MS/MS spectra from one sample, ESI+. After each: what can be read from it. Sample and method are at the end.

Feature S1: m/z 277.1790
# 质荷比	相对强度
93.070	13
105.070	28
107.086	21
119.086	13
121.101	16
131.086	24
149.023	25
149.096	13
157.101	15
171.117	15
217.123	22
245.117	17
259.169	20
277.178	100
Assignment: The ion is C17H25O3+. A better scan would help confirm this. (p = 0.95). Elutes at 332 s.
Fragment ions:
  93.070 = C7H9+
  105.070 = C8H9+
  107.086 = C8H11+
  119.086 = C9H11+
  121.101 = C9H13+
  131.086 = C10H11+
  149.023 = C8H5O3+
  149.096 = C10H13O+
  157.101 = C12H13+
  171.117 = C13H15+
  217.123 = C14H17O2+ (C3H8O lost)
  259.169 = C17H23O2+ (H2O lost)
  277.178 = C17H25O3+ precursor

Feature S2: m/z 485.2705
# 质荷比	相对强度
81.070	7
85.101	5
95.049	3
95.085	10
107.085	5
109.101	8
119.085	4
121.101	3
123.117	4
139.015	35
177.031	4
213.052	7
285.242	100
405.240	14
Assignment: Tentative composition C21H37N6O7+. The call may need more than this one scan. (p = 0.57). Elutes at 337 s.
Fragment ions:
  81.070 = C6H9+
  85.101 = C6H13+
  95.085 = C7H11+
  107.085 = C8H11+
  109.101 = C8H13+
  119.085 = C9H11+
  213.052 = C9H5N6O+
  285.242 = C17H33O3+

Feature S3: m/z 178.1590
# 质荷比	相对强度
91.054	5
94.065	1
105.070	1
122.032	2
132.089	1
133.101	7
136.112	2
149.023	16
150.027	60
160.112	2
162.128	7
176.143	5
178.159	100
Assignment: The ion is C12H20N+. Elutes at 336 s.

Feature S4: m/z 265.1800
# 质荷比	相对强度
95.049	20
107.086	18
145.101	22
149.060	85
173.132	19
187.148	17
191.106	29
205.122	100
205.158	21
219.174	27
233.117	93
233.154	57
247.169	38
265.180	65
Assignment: Likely formula C16H24O3 ([M+H]+, ion C16H25O3+). (p = 0.85). Elutes at 340 s.
Fragment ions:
  95.049 = C6H7O+
  107.086 = C8H11+
  145.101 = C11H13+
  149.060 = C9H9O2+
  173.132 = C13H17+ (C3H8O3 lost)
  187.148 = C14H19+ (C2H6O3 lost)
  191.106 = C12H15O2+ (C4H10O lost)
  205.122 = C13H17O2+ (C3H8O lost)
  205.158 = C14H21O+ (C2H4O2 lost)
  219.174 = C15H23O+ (CH2O2 lost)
  233.154 = C15H21O2+ (CH4O lost)
  247.169 = C16H23O2+ (H2O lost)
  265.180 = C16H25O3+ precursor

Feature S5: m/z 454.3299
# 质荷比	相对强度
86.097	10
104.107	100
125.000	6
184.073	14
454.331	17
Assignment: Probably LPC O-14:0, C22H48NO6P, as [M+H]+. (p = 0.74). Elutes at 342 s.
Fragment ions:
  86.097 = C5H12N+
  104.107 = C5H14NO+
  125.000 = C2H6O4P+
  184.073 = C5H15NO4P+
  454.331 = C22H49NO6P+ precursor

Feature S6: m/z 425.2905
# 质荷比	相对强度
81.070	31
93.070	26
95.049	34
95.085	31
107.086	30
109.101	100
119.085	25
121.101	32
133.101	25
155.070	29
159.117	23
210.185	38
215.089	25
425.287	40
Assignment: Likely formula C24H40O6 ([M+H]+, ion C24H41O6+). (p = 0.87). Elutes at 339 s.
Fragment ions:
  81.070 = C6H9+
  93.070 = C7H9+
  95.049 = C6H7O+
  95.085 = C7H11+
  107.086 = C8H11+
  109.101 = C8H13+
  119.085 = C9H11+
  121.101 = C9H13+
  133.101 = C10H13+
  155.070 = C8H11O3+
  159.117 = C12H15+
  425.287 = C24H41O6+ precursor

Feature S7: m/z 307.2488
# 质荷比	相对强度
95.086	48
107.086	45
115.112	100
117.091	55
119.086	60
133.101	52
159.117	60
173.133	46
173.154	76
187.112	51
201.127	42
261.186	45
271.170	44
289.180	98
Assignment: Likely formula C16H34O5 ([M+H]+, ion C16H35O5+). Elutes at 331 s.

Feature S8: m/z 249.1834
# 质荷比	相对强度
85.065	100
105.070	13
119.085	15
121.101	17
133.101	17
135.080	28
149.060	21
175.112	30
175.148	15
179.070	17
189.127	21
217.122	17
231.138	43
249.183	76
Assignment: Low-mass fragments fit 135.080 C9H11O+, 133.101 C10H13+, 121.101 C9H13+, 119.085 C9H11+, 105.070 C8H9+, 85.065 C5H9O+. Formula: undetermined. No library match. Elutes at 342 s.

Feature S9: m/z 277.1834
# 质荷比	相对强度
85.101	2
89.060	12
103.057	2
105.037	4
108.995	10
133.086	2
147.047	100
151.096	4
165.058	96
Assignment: Formula candidates: C14H29O3S+, score 0.62. If right, neutral C14H28O3S, [M+H]+. If C14H29O3S+: fragment formulas: 165.058 C6H13O3S+, 147.047 C6H11O2S+, 108.995 C2H5O3S+. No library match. Elutes at 350 s.

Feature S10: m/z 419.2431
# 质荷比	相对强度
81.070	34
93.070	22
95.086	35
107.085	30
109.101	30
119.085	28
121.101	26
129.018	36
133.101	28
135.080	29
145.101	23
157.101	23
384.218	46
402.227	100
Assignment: The ion is C24H35O6+. (p = 0.94). Elutes at 342 s.
Fragment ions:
  81.070 = C6H9+
  93.070 = C7H9+
  95.086 = C7H11+
  107.085 = C8H11+
  109.101 = C8H13+
  119.085 = C9H11+
  121.101 = C9H13+
  129.018 = C5H5O4+
  133.101 = C10H13+
  135.080 = C9H11O+
  145.101 = C11H13+
  157.101 = C12H13+

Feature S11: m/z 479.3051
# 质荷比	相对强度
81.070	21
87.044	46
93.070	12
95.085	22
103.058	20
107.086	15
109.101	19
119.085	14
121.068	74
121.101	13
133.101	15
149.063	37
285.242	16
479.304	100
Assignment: Low-mass fragments fit 133.101 C10H13+, 121.101 C9H13+, 119.085 C9H11+, 109.101 C8H13+, 107.086 C8H11+, 95.085 C7H11+, 93.070 C7H9+, 87.044 C4H7O2+, 81.070 C6H9+. Formula candidates: C24H47O7S+, score 0.13. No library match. Elutes at 341 s.

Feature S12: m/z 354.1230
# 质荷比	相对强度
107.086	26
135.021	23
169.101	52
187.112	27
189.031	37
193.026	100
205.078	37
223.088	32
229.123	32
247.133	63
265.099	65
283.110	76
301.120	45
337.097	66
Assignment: Likely calcium adduct ion: CaC16H23N2O3Na+. (p = 0.62). Elutes at 350 s.

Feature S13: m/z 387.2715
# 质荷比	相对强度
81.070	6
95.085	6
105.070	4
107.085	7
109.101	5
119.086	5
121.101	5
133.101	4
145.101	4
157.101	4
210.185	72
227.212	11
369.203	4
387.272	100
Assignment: Low-mass fragments fit 157.101 C12H13+, 145.101 C11H13+, 133.101 C10H13+, 121.101 C9H13+, 119.086 C9H11+, 109.101 C8H13+, 107.085 C8H11+, 105.070 C8H9+, 95.085 C7H11+, 81.070 C6H9+. Formula: undetermined. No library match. Elutes at 343 s.

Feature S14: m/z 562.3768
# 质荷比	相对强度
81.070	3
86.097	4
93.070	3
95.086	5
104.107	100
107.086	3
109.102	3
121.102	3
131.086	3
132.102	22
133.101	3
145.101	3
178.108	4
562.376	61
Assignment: Tentatively LDGCC 22:6, CCC=CCC=CCC=CCC=CCC=CCC=CCCC(=O)OCC(O)COC(OCC[N+](C)(C)C)C(=O)[O-] or a related isomer (C32H51NO7, [M+H]+). (p = 0.64). Elutes at 344 s.
Fragment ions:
  95.086 = C7H11+
  104.107 = C5H14NO+
  132.102 = C6H14NO2+
  562.376 = C32H52NO7+ precursor
Ranked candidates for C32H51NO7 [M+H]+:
  LDGCC 22:6, CCC=CCC=CCC=CCC=CCC=CCC=CCCC(=O)OCC(O)COC(OCC[N+](C)(C)C)C(=O)[O-], p=64%
  CCC=CCC=CCC=CCC=CCC=CCC=CCCC(=O)OC(CO)COC(OCC[N+](C)(C)C)C(=O)[O-] (in silico), p=3%
  none of these, p=33%

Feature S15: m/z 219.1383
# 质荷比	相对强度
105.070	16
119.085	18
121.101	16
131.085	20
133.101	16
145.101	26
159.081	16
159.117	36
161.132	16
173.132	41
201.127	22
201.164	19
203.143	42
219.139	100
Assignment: The ion is C14H19O2+. (p = 1.00). Elutes at 341 s.
Fragment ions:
  105.070 = C8H9+
  119.085 = C9H11+
  121.101 = C9H13+ (C5H6O2 lost)
  131.085 = C10H11+ (C4H8O2 lost)
  133.101 = C10H13+ (C4H6O2 lost)
  145.101 = C11H13+ (C3H6O2 lost)
  159.081 = C11H11O+ (C3H8O lost)
  159.117 = C12H15+ (C2H4O2 lost)
  161.132 = C12H17+ (C2H2O2 lost)
  173.132 = C13H17+ (CH2O2 lost)
  201.127 = C14H17O+ (H2O lost)
  219.139 = C14H19O2+ precursor

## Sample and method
Source given for the study: environmental samples
Instrument: Q Exactive
Preparation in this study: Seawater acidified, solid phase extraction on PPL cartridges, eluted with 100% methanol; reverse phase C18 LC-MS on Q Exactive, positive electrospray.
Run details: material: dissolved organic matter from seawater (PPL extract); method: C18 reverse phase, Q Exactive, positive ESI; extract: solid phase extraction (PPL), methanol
Study: Lab ETNP 2017 and 2018
